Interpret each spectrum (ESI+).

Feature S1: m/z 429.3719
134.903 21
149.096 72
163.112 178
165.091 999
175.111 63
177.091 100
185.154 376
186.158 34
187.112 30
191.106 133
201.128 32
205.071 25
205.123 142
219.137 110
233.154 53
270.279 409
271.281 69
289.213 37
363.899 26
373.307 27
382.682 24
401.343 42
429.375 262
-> Ion formula probably C29H49O2+. Class: Prenol lipids. Confidence 0.89. tR 32.6 min.
Candidates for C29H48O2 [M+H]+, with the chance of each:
- C=C(C)CCCC(C)CCCC(C)CCCC1(C)CCc2c(C)c(O)c(C)c(C)c2O1, p=0.30
- Cc1c(C)c2c(c(C)c1O)CCC(C)(CCCC(C)CCCC(C)CCC1CC1C)O2, p=0.05
- C=C(C)C(CCC(C)CCCC(C)C)CCC1(C)CCc2c(C)c(O)c(C)c(C)c2O1, p=0.04
- not listed, p=0.61
Peaks:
- 429.375 C29H49O2+ (precursor)
- 401.343 C27H45O2+ (C2H4 lost)
- 233.154 C15H21O2+
- 219.137 C14H19O2+
- 205.123 C13H17O2+
- 191.106 C12H15O2+
- 185.154 C11H21O2+
- 177.091 C11H13O2+
- 175.111 C12H15O+
- 165.091 C10H13O2+
- 163.112 C11H15O+
- 149.096 C10H13O+

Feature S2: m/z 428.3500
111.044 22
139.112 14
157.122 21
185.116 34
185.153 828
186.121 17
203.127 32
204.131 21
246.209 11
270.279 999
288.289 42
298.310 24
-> Ion formula probably C28H46NO2+. A better scan would help confirm this. Confidence 0.72. tR 32.7 min.
Peaks:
- 288.289 C17H38NO2+
- 270.279 C17H36NO+
- 185.153 C11H21O2+

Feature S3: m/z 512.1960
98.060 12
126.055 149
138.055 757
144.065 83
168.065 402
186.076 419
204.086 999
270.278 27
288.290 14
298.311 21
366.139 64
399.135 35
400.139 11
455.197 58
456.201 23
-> Tentatively globo-H, CC(=O)NC1C(O)OC(CO)C(O)C1OC1OC(CO)C(O)C(O)C1OC1OC(C)C(O)C(O)C1O or a related isomer (C20H35NO15, [M+H-H2O]+). Class: Organooxygen compounds. Confidence 0.52. tR 33.4 min.
Candidates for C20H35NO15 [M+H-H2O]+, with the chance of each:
- globo-H, CC(=O)NC1C(O)OC(CO)C(O)C1OC1OC(CO)C(O)C(O)C1OC1OC(C)C(O)C(O)C1O, p=0.27
- Glycan Le-X Trisaccharide, CC(=O)NC1C(O)OC(CO)C(OC2OC(CO)C(O)C(O)C2O)C1OC1OC(C)C(O)C(O)C1O, p=0.08
- Glycan Le-A Trisaccharide, CC(=O)NC1C(O)OC(CO)C(OC2OC(C)C(O)C(O)C2O)C1OC1OC(CO)C(O)C(O)C1O, p=0.06
- not listed, p=0.59
Peaks:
- 366.139 C14H24NO10+
- 204.086 C8H14NO5+
- 186.076 C8H12NO4+
- 168.065 C8H10NO3+
- 144.065 C6H10NO3+
- 138.055 C7H8NO2+
- 126.055 C6H8NO2+

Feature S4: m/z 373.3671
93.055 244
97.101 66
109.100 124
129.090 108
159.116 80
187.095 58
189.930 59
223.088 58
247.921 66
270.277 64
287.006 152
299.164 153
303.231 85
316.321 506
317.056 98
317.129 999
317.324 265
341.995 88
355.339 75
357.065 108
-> Small ions: 159.116 C12H15+, 97.101 C7H13+, 93.055 C3H9O3+. tR 33.7 min.

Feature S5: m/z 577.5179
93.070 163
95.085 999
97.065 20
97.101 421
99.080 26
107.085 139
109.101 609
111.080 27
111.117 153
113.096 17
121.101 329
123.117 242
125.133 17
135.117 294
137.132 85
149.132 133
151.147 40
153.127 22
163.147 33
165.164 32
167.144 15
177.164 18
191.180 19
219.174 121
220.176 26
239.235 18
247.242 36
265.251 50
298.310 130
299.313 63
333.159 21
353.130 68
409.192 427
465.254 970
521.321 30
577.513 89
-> Ion formula probably C37H69O4+. tR 34.2 min.
Peaks:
- 577.513 C37H69O4+ (precursor)
- 265.251 C18H33O+
- 219.174 C15H23O+
- 149.132 C11H17+
- 137.132 C10H17+
- 135.117 C10H15+
- 123.117 C9H15+
- 121.101 C9H13+
- 111.117 C8H15+
- 109.101 C8H13+
- 107.085 C8H11+
- 97.101 C7H13+
- 95.085 C7H11+
- 93.070 C7H9+

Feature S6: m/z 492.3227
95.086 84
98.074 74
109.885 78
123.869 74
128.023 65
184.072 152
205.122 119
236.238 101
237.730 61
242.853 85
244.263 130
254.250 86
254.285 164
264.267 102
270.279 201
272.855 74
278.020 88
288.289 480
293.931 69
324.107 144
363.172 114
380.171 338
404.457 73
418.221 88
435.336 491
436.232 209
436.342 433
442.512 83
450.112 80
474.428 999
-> Ion formula probably C28H47NO4P+. This ion alone may not settle the call. tR 34.4 min.

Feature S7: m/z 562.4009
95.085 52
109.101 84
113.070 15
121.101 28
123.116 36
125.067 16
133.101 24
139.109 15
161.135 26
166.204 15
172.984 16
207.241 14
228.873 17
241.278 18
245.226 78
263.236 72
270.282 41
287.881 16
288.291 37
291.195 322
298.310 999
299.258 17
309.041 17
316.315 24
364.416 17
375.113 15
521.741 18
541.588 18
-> Small ions: 109.101 C8H13+, 95.085 C7H11+. Ranked ion formulas (unconfirmed): C33H57NO4P+, score 0.24. tR 34.8 min.

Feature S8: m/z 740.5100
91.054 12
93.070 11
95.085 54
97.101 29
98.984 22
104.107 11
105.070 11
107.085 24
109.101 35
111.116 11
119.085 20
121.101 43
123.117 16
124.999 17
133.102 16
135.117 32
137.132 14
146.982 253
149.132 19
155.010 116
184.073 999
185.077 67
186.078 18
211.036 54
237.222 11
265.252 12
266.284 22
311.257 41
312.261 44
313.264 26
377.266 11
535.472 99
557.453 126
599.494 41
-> Ion formula probably C41H73NO8P+. The selected precursor is its M+2 isotope peak. Confidence 0.71. tR 35.0 min.

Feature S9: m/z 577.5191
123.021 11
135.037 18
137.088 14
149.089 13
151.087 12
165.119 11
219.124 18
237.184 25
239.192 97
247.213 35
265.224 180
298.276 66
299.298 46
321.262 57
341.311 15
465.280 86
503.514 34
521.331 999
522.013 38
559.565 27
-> Ion formula probably C37H69O4+. A better scan would help confirm this. Much of the strong signal is not assigned to this ion. tR 35.3 min.

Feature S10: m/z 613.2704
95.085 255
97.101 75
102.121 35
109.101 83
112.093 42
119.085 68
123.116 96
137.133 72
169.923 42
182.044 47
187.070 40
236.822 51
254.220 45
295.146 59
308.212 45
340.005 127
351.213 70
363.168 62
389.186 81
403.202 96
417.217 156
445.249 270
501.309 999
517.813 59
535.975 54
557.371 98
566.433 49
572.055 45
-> Small ions: 123.116 C9H15+, 119.085 C9H11+, 109.101 C8H13+, 97.101 C7H13+, 95.085 C7H11+. tR 35.5 min.

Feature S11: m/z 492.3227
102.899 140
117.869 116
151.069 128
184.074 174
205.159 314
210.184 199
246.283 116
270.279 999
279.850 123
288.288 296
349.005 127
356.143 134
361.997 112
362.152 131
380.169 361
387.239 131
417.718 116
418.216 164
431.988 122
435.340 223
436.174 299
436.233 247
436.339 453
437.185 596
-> Ion formula probably C28H47NO4P+. This ion alone may not settle the call. tR 35.7 min.

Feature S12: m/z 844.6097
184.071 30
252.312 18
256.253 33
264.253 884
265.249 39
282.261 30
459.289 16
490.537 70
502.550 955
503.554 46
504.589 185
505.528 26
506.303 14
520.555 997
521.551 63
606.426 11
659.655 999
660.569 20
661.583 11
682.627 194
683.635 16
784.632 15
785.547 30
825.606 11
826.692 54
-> The ion is C46H86NO12+. A better scan would help confirm this. tR 36.5 min.

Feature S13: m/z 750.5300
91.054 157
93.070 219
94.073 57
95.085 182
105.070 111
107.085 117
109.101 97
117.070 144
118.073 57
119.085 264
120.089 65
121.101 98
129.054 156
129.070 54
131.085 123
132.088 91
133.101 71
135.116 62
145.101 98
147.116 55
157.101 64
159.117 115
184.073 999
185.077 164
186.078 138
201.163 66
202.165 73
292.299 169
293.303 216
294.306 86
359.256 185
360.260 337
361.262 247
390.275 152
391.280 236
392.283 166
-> Small ions: 159.117 C12H15+, 157.101 C12H13+, 147.116 C11H15+, 145.101 C11H13+, 135.116 C10H15+, 133.101 C10H13+, 131.085 C10H11+, 129.070 C10H9+, 121.101 C9H13+, 119.085 C9H11+, 117.070 C9H9+, 109.101 C8H13+, 107.085 C8H11+, 105.070 C8H9+, 95.085 C7H11+, 93.070 C7H9+, 91.054 C7H7+. tR 39.3 min.

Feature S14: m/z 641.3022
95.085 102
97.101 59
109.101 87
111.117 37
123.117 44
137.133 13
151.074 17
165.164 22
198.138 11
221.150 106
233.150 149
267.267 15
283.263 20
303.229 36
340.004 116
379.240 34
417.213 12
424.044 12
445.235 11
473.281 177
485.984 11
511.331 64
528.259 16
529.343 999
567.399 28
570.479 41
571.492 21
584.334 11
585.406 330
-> Small ions: 109.101 C8H13+, 97.101 C7H13+, 95.085 C7H11+. tR 40.8 min.

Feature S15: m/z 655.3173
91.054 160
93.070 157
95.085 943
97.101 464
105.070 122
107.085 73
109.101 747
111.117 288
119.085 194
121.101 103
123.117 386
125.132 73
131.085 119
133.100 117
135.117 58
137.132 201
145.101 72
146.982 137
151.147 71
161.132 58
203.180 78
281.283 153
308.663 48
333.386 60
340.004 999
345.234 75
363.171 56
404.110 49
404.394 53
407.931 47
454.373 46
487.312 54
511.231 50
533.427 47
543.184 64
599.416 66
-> Small ions: 161.132 C12H17+, 145.101 C11H13+, 137.132 C10H17+, 135.117 C10H15+, 133.100 C10H13+, 131.085 C10H11+, 125.132 C9H17+, 123.117 C9H15+, 121.101 C9H13+, 119.085 C9H11+, 111.117 C8H15+, 109.101 C8H13+, 107.085 C8H11+, 105.070 C8H9+, 97.101 C7H13+, 95.085 C7H11+, 93.070 C7H9+, 91.054 C7H7+. Ranked ion formulas (unconfirmed): C31H53NaO11P+, score 0.25. tR 40.8 min.

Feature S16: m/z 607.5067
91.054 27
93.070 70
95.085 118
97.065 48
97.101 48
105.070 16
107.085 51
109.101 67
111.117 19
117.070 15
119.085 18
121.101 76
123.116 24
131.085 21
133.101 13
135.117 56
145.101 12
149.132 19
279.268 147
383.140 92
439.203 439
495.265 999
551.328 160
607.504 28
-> Small ions: 135.117 C10H15+, 121.101 C9H13+, 109.101 C8H13+, 107.085 C8H11+, 95.085 C7H11+, 93.070 C7H9+. tR 41.3 min.

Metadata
Organism or sample type: Homo sapiens
Mass spectrometer: LTQ Orbitrap Velos
Preparation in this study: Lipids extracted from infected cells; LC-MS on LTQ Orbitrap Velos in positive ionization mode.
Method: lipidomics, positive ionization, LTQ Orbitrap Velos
Dose: MOI 5
Treatment: icSARS-CoV delta ORF6 mutant infection
Material: cells
Time: 12 h post-infection
Strain: 2B4
Dataset: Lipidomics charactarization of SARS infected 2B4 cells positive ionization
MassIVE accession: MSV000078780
